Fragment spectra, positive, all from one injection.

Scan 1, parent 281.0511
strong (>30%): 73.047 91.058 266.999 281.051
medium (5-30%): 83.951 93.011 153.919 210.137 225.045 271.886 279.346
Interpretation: Likely siloxane background ion. Confidence 0.95. Eluted at 4.6 min.

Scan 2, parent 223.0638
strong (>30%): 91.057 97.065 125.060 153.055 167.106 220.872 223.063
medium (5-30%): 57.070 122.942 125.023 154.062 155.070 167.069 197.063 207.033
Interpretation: Small ions: 97.065 C6H9O+, 57.070 C4H9+. Formula: undetermined. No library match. Eluted at 4.3 min.

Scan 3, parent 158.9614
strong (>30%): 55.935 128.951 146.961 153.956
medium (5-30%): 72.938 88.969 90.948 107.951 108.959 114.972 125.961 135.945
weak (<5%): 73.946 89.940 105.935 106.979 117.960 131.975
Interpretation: Likely inorganic or metal-containing ion. Confidence 0.80. Eluted at 4.6 min.

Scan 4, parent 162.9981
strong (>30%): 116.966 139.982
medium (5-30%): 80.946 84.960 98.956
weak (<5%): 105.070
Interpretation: Likely inorganic or metal-containing ion. Confidence 0.80. Eluted at 4.1 min.

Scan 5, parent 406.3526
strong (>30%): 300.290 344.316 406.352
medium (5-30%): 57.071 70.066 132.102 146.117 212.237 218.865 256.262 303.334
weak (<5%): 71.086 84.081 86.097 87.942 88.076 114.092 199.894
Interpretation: Tentatively CCCCCCCCCCCCN(CCOCCO)CCOCCOCCO or a related isomer (C22H47NO5, [M+H]+). Confidence 0.67. Eluted at 4.2 min.
Chance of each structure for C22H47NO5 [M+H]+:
- CCCCCCCCCCCCN(CCOCCO)CCOCCOCCO (67%)
- CCCCCCCCCCCCN(CCO)CCOCCOCCOCCO (3%)
- other (30%)
Peak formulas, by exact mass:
- m/z 57.071 C4H9+
- m/z 70.066 C4H8N+
- m/z 71.086 C5H11+
- m/z 86.097 C5H12N+
- m/z 114.092 C6H12NO+
- m/z 132.102 C6H14NO2+
- m/z 146.117 C7H16NO2+
- m/z 212.237 C14H30N+
- m/z 300.290 C18H38NO2+
- m/z 344.316 C20H42NO3+ loss of C2H6O2
- m/z 406.352 precursor

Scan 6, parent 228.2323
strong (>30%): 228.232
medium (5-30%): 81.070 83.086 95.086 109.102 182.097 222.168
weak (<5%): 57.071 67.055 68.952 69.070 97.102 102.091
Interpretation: Ion C14H30NO+, likely [M+H]+ of C14H29NO; structure open. Confidence 0.78. Eluted at 4.4 min.
Peak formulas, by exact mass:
- m/z 57.071 C4H9+
- m/z 67.055 C5H7+
- m/z 69.070 C5H9+
- m/z 81.070 C6H9+
- m/z 83.086 C6H11+
- m/z 95.086 C7H11+
- m/z 97.102 C7H13+
- m/z 102.091 C5H12NO+
- m/z 109.102 C8H13+
- m/z 228.232 precursor

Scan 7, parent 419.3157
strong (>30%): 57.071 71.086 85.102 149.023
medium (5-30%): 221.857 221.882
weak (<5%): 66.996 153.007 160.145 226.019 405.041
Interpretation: Ion C26H43O4+, likely [M+H]+ of C26H42O4; structure open. Confidence 0.97. Eluted at 4.4 min.
Chance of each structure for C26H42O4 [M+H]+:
- Diisononyl phthalate, CC(C)CCCCCCOC(=O)c1ccccc1C(=O)OCCCCCCC(C)C (30%)
- Bis(3,5,5-trimethylhexyl) phthalate, CC(CCOC(=O)c1ccccc1C(=O)OCCC(C)CC(C)(C)C)CC(C)(C)C (5%)
- bis(2,4-dimethylheptyl) benzene-1,2-dicarboxylate, CCCC(C)CC(C)COC(=O)c1ccccc1C(=O)OCC(C)CC(C)CCC (3%)
- other (62%)
Peak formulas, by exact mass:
- m/z 57.071 C4H9+
- m/z 71.086 C5H11+
- m/z 85.102 C6H13+
- m/z 149.023 C8H5O3+

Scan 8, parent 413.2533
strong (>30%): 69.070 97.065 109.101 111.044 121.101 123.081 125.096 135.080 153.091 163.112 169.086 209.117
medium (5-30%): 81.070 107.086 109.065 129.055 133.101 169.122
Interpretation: Ion C22H37O7+, likely [M+H]+ of C22H36O7; structure open. Confidence 0.84. Eluted at 4.6 min.
Peak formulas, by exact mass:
- m/z 69.070 C5H9+
- m/z 81.070 C6H9+
- m/z 97.065 C6H9O+
- m/z 107.086 C8H11+
- m/z 109.065 C7H9O+
- m/z 109.101 C8H13+
- m/z 111.044 C6H7O2+
- m/z 121.101 C9H13+
- m/z 123.081 C8H11O+
- m/z 125.096 C8H13O+
- m/z 129.055 C6H9O3+
- m/z 133.101 C10H13+
- m/z 135.080 C9H11O+
- m/z 153.091 C9H13O2+
- m/z 163.112 C11H15O+
- m/z 169.086 C9H13O3+
- m/z 169.122 C10H17O2+
- m/z 209.117 C12H17O3+

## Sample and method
Listed for the study as a whole: Botrytis cinerea, Bacillus subtilis
Instrument: Q Exactive HF
Study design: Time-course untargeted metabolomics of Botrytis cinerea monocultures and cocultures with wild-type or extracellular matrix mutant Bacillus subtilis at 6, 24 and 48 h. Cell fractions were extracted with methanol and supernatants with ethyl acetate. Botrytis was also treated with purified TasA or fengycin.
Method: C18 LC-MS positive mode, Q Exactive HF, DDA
Title: Botrytis-Bacillus - Interaction
Repository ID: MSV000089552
